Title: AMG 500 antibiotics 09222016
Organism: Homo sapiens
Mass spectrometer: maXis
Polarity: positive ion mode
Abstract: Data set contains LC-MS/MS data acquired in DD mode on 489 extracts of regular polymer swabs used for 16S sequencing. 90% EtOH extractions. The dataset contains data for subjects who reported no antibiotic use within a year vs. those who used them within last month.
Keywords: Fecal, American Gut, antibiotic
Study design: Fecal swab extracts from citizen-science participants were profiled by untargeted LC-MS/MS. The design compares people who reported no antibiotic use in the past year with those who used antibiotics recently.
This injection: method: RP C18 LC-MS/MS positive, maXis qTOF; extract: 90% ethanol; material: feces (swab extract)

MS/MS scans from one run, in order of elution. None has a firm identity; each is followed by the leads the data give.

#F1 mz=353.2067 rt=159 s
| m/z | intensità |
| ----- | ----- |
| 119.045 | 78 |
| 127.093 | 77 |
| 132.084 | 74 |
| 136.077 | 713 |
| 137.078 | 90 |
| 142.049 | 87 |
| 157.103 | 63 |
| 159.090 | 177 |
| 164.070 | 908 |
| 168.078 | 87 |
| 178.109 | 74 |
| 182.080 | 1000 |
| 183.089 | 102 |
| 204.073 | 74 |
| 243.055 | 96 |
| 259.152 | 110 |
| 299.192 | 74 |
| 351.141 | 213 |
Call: Tentative composition C18H29N2O5+. A better scan would help confirm this. (p = 0.70).
Peaks: 259.152: C13H23O5+ loss of C5H6N2; 183.089: C9H13NO3+•; 182.080: C9H12NO3+ loss of C9H17NO2; 164.070: C9H10NO2+ loss of C9H19NO3; 142.049: C6H8NO3+; 119.045: C3H7N2O3+

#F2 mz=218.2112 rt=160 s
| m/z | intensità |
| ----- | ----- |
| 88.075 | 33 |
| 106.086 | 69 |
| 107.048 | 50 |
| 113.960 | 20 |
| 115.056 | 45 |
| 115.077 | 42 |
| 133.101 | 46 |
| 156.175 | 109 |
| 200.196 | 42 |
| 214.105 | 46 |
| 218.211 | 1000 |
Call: Composition C12H28NO2+; not identified further.

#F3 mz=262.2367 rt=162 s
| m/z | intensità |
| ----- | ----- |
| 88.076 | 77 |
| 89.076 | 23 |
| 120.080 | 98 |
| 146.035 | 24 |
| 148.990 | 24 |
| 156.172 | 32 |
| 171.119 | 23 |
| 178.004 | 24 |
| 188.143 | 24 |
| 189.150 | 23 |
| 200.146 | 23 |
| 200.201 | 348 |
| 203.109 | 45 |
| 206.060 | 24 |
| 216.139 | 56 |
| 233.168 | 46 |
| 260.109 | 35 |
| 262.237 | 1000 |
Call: Ion C14H32NO3+, likely [M+H]+ of C14H31NO3; structure open. (p = 0.81).
Peaks: 262.237: C14H32NO3+ precursor; 200.201: C12H26NO+ loss of C2H6O2; 88.076: C4H10NO+ loss of C10H22O2

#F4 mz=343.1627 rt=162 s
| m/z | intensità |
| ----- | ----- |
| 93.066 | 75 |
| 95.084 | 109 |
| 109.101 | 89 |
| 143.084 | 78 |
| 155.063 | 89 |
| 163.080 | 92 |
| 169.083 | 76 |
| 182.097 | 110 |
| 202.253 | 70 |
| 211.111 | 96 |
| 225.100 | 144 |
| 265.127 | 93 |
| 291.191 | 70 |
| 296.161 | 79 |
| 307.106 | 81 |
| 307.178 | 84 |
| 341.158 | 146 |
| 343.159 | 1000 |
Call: Ion C17H24N2NaO4+, likely [M+Na]+ of C17H24N2O4; structure open. This ion alone may not settle the call. (p = 0.85).
Peaks: 343.159: C17H24N2NaO4+ precursor; 211.111: C15H15O+ loss of C2H9N2NaO3; 182.097: C13H12N+ loss of C4H12NNaO4; 169.083: C7H14NaO3+ loss of C10H10N2O; 109.101: C8H13+; 95.084: C7H11+

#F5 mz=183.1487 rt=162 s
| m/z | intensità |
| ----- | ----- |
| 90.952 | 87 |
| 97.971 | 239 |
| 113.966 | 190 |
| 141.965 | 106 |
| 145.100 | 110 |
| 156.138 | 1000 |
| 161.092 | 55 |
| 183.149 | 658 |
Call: Ion C10H19N2O+, likely [M+H]+ of C10H18N2O; structure open. (p = 0.84).
Peaks: 183.149: C10H19N2O+ precursor; 156.138: C9H18NO+ loss of HCN

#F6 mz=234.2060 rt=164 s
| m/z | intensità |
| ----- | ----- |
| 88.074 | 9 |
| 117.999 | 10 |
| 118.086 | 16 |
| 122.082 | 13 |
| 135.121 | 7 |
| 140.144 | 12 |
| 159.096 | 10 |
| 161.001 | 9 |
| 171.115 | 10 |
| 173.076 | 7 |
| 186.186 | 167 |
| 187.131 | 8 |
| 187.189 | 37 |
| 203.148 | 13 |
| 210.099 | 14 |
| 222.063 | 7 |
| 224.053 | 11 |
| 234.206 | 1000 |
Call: Ion C12H28NO3+, likely [M+H]+ of C12H27NO3; structure open. A better scan would help confirm this. (p = 0.71).
Peaks: 234.206: C12H28NO3+ precursor; 186.186: C11H24NO+ loss of CH4O2; 118.086: C5H12NO2+ loss of C7H16O; 88.074: C4H10NO+ loss of C8H18O2

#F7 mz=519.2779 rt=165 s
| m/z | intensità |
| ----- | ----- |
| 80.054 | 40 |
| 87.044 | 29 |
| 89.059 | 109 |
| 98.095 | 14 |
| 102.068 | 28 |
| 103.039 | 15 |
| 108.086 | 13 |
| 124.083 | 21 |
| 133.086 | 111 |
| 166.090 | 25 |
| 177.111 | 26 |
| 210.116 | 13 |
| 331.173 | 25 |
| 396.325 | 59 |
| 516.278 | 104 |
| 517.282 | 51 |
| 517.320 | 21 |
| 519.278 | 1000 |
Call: Tentative composition C23H44NaO11+. This ion alone may not settle the call.

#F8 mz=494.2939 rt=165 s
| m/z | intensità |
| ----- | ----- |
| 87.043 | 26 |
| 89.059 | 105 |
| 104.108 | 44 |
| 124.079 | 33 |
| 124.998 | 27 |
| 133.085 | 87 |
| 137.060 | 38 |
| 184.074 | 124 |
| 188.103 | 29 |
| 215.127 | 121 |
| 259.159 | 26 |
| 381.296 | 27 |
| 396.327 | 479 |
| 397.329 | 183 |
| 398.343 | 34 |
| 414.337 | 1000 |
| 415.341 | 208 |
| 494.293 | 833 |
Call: Ion C27H44NO5S+, likely [M+H]+ of C27H43NO5S; structure open. (p = 0.77).
Peaks: 494.293: C27H44NO5S+ precursor; 414.337: C27H44NO2+ loss of SO3; 396.327: C27H42NO+ loss of H2O4S; 215.127: C11H19O4+; 184.074: C12H10NO+; 104.108: C5H14NO+

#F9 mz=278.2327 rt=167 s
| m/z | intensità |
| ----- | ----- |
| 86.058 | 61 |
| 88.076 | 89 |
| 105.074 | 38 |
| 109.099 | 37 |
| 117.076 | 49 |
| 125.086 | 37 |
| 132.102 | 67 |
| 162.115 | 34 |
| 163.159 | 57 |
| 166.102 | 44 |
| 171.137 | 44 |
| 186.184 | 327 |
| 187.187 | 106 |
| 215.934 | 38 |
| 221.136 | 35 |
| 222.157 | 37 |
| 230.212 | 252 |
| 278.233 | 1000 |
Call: Composition C14H32NO4+; not identified further. A better scan would help confirm this. (p = 0.95).
Peaks: 278.233: C14H32NO4+ precursor; 230.212: C13H28NO2+ loss of CH4O2; 186.184: C11H24NO+ loss of C3H8O3; 132.102: C6H14NO2+ loss of C8H18O2; 88.076: C4H10NO+ loss of C10H22O3
Candidates for C14H31NO4 [M+H]+, with the chance of each: 3-[2,3-dihydroxypropyl(octyl)amino]propane-1,2-diol, CCCCCCCCN(CC(O)CO)CC(O)CO 0.18; CCCCCCCC[N+]([O-])(CCO)CCOCCO (in silico) 0.12; something else 0.70

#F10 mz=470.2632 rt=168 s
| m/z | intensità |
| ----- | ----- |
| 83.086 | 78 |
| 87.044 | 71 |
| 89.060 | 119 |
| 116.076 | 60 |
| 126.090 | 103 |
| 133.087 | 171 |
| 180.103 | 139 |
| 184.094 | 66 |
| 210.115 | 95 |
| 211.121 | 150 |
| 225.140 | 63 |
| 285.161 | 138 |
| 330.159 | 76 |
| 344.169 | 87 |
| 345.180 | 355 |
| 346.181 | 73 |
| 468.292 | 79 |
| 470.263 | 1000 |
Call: Low-mass fragments fit 89.060 C4H9O2+, 87.044 C4H7O2+, 83.086 C6H11+. Commonly read as 89.060 (polyethylene glycol unit), though other structures fit. Formula: undetermined. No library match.

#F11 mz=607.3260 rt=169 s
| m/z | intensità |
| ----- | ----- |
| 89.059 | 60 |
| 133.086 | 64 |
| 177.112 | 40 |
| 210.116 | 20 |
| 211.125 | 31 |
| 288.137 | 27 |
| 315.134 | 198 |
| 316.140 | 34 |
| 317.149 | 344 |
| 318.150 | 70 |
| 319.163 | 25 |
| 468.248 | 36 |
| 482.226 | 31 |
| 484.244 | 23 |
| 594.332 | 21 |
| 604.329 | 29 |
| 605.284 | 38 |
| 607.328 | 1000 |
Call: Tentative composition C27H52NaO13+. This ion alone may not settle the call. (p = 0.64).
Peaks: 607.328: C27H52NaO13+ precursor; 177.112: C8H17O4+; 133.086: C6H13O3+; 89.059: C4H9O2+

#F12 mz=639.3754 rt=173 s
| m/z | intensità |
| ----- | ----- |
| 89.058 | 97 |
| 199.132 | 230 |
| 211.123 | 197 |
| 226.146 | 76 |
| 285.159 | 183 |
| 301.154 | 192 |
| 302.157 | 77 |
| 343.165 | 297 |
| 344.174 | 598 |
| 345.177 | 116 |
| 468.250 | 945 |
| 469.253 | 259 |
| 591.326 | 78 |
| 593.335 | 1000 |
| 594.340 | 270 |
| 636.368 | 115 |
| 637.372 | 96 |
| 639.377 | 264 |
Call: Ion C35H51N4O7+, likely [M+H]+ of C35H50N4O7; structure open. A better scan would help confirm this. (p = 0.84).
Peaks: 593.335: C33H45N4O6+ loss of C2H6O; 468.250: C26H34N3O5+ loss of C9H17NO2; 344.174: C22H22N3O+; 343.165: C19H23N2O4+; 301.154: C17H21N2O3+; 285.159: C17H21N2O2+; 211.123: C14H15N2+; 199.132: C11H19O3+

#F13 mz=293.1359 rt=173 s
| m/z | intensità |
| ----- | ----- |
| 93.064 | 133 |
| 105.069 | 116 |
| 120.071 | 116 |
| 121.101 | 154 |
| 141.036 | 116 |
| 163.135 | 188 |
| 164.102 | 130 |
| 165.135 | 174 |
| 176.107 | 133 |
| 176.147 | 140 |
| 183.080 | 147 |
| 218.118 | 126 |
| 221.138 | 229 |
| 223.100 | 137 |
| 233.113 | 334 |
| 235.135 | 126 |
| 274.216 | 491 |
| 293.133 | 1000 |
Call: Tentative composition C14H22NaO5+. A better scan would help confirm this.

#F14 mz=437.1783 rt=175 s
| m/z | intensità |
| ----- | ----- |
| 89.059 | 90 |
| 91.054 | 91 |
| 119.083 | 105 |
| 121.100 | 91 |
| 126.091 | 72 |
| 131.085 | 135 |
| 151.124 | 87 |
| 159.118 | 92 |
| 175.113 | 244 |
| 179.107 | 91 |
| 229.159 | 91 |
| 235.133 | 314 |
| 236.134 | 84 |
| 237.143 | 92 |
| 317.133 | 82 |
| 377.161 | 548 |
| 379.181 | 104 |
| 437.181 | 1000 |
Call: Low-mass fragments fit 126.091 C7H12NO+, 121.100 C9H13+, 91.054 C7H7+, 89.059 C4H9O2+. Commonly read as 91.054 (benzyl or tropylium), 89.059 (polyethylene glycol unit), though other structures fit. Formula: undetermined. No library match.

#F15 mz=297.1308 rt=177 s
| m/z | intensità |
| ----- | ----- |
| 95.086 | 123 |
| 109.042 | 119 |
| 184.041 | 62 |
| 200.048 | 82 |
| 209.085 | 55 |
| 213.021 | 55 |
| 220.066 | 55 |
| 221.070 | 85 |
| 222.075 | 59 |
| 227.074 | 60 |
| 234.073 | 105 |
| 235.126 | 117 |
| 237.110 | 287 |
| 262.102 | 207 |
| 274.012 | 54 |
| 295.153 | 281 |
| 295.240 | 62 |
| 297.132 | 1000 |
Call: Composition C13H22NaO6+; not identified further. A better scan would help confirm this.

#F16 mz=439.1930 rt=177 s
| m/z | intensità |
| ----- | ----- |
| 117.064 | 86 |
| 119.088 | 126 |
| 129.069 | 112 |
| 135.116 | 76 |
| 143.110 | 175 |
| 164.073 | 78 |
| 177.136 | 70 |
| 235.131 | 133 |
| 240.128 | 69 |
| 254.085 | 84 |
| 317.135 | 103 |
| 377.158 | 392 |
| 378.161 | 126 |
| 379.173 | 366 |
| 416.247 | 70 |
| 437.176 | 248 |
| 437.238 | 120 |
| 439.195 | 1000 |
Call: Tentative composition C20H32NaO9+. A better scan would help confirm this.

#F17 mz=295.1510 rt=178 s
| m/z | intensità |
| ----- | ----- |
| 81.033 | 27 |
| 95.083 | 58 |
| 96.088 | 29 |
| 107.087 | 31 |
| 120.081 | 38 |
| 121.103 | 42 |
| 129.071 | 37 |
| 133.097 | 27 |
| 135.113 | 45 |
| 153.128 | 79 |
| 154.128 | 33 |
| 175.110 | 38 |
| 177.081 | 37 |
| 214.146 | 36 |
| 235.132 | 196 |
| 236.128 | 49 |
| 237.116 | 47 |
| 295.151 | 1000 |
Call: Neutral losses: C6H10O5 to 133.097. Formula: undetermined. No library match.

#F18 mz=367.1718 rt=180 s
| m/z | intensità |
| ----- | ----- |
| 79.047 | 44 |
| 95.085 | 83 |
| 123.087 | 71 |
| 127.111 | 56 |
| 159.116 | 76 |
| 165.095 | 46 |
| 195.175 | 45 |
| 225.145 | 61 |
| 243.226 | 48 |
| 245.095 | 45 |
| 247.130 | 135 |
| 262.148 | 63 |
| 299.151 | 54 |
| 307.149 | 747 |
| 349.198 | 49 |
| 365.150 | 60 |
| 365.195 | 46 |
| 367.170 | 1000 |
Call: Tentative composition C17H28NaO7+. (p = 0.59).
Peaks: 367.170: C17H28NaO7+ precursor; 307.149: C15H24NaO5+ loss of C2H4O2; 247.130: C13H20NaO3+ loss of C4H8O4; 225.145: C11H22NaO3+ loss of C6H6O4; 195.175: C13H23O+ loss of C4H5NaO6; 159.116: C12H15+; 127.111: C8H15O+; 95.085: C7H11+

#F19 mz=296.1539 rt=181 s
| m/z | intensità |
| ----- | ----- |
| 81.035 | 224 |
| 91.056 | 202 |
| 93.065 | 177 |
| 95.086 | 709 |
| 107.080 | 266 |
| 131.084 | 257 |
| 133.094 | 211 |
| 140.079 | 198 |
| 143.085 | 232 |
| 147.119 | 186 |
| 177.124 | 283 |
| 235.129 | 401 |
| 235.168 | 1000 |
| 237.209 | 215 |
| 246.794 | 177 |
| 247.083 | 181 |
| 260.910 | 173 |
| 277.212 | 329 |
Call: Low-mass fragments fit 143.085 C11H11+, 107.080 C3H11N2O2+, 95.086 C7H11+. Formula: undetermined. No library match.

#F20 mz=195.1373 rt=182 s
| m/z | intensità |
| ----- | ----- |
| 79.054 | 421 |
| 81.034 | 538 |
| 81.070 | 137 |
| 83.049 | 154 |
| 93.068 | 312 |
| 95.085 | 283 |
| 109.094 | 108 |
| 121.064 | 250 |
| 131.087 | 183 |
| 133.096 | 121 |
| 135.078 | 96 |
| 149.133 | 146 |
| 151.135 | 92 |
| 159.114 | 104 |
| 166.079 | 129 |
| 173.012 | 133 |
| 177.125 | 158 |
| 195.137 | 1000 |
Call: Ion C12H19O2+, likely [M+H-H2O]+ of C12H20O3; structure open. A better scan would help confirm this. (p = 0.81).
Peaks: 195.137: C12H19O2+ precursor; 121.064: C8H9O+ loss of C4H10O; 95.085: C7H11+ loss of C5H8O2; 83.049: C5H7O+ loss of C7H12O; 81.070: C6H9+ loss of C6H10O2; 81.034: C5H5O+ loss of C7H14O; 79.054: C6H7+ loss of C6H12O2

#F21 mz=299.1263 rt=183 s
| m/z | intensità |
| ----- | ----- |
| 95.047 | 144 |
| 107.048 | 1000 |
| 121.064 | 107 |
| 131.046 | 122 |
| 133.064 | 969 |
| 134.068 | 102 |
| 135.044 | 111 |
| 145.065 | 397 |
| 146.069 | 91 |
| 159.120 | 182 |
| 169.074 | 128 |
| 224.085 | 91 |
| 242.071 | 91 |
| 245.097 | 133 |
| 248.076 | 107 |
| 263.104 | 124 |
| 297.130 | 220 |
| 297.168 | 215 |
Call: [M+H]+ of C18H18O4; a weak lead is Enterolactone, O=C1OCC(Cc2cccc(O)c2)C1Cc1cccc(O)c1 or something close to it. (p = 0.56).
Peaks: 145.065: C10H9O+ loss of C8H10O3; 135.044: C8H7O2+ loss of C10H12O2; 133.064: C9H9O+ loss of C9H10O3; 121.064: C8H9O+ loss of C10H10O3; 107.048: C7H7O+ loss of C11H12O3
Candidates for C18H18O4 [M+H]+, with the chance of each: Enterolactone, O=C1OCC(Cc2cccc(O)c2)C1Cc1cccc(O)c1 0.10; 3,4-bis[(4-hydroxyphenyl)methyl]oxolan-2-one, O=C1OCC(Cc2ccc(O)cc2)C1Cc1ccc(O)cc1 0.09; something else 0.81

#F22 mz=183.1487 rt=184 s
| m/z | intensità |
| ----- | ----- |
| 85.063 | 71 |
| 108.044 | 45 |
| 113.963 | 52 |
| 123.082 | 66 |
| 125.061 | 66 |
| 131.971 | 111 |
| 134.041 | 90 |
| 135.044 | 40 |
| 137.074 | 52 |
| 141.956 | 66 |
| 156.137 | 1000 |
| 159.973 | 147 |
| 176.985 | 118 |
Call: Ion C10H19N2O+, likely [M+H]+ of C10H18N2O; structure open. A better scan would help confirm this. (p = 0.86).
Peaks: 156.137: C9H18NO+ loss of HCN

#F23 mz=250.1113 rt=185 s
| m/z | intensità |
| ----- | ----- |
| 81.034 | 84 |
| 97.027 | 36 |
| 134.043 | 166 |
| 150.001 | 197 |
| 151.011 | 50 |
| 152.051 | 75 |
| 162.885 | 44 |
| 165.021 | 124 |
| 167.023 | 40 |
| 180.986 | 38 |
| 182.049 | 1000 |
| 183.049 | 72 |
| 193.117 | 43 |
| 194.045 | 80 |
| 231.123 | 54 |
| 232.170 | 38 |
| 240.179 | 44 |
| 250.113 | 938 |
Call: Ion C11H16N5S+, likely [M+H]+ of C11H15N5S; structure open. A better scan would help confirm this. (p = 0.79).
Peaks: 250.113: C11H16N5S+ precursor; 182.049: C6H8N5S+ loss of C5H8
Candidates for C11H15N5S [M+H]+, with the chance of each: N-(3-methylbut-2-enyl)-2-methylsulfanyl-7H-purin-6-amine, CSc1nc(NCC=C(C)C)c2[nH]cnc2n1 0.13; something else 0.87

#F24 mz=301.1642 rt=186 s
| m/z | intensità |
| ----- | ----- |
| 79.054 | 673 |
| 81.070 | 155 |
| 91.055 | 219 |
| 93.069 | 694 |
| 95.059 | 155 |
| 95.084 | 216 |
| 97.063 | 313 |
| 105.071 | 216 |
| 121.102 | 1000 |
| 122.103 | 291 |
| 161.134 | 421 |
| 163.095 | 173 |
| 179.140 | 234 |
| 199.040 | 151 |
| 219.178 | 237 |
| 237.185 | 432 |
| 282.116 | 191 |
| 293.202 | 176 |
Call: Composition C15H25O6+; not identified further. Much of the strong signal is not assigned to this ion.

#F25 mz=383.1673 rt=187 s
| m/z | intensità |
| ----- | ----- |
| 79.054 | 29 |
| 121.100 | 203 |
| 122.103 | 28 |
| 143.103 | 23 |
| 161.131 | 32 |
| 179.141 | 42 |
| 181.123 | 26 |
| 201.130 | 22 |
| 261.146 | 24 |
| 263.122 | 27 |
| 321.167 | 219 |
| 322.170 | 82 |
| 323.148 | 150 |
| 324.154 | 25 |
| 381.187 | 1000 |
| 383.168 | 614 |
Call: Ion C17H28NaO8+, likely [M+Na]+ of C17H28O8; structure open.
